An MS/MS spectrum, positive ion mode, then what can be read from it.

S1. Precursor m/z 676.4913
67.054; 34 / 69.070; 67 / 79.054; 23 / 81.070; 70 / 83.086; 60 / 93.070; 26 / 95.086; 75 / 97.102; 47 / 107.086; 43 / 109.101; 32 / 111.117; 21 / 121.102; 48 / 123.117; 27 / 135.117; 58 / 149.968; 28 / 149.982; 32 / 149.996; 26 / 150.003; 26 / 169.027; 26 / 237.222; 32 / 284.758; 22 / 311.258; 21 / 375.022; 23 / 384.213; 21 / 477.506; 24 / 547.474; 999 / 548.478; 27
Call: [M+NH4]+ of C36H67O8P; a weak lead is CCCCCCC=CCCCCCCCC(=O)OCC(COP(=O)(O)OC)OC(=O)CCCCCCCC=CCCCCCC or something close to it. (p = 0.59). Retention time: 1.0 min. Collision energy 35.
Possible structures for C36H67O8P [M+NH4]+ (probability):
  CCCCCCC=CCCCCCCCC(=O)OCC(COP(=O)(O)OC)OC(=O)CCCCCCCC=CCCCCCC 59%
  CCCCC=CCCCCCCCC(=O)OCC(COP(=O)(O)OC)OC(=O)CCCCCCCC=CCCCCCCCC 7%
  CCCCCC=CCCCCCCCC(=O)OCC(COP(=O)(O)OC)OC(=O)CCCCCCCC=CCCCCCCC 4%
  none of these 30%
Peak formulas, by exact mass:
  69.070 = C5H9+
  81.070 = C6H9+
  83.086 = C6H11+
  95.086 = C7H11+
  97.102 = C7H13+
  107.086 = C8H11+
  121.102 = C9H13+
  135.117 = C10H15+
  547.474 = C35H63O4+

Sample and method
Species: Vibrio cholerae
Mass spectrometer: Thermo Fusion Orbitrap
Sample: material: bacterial cells; method: hilic pos; strain: N16961 background
Project: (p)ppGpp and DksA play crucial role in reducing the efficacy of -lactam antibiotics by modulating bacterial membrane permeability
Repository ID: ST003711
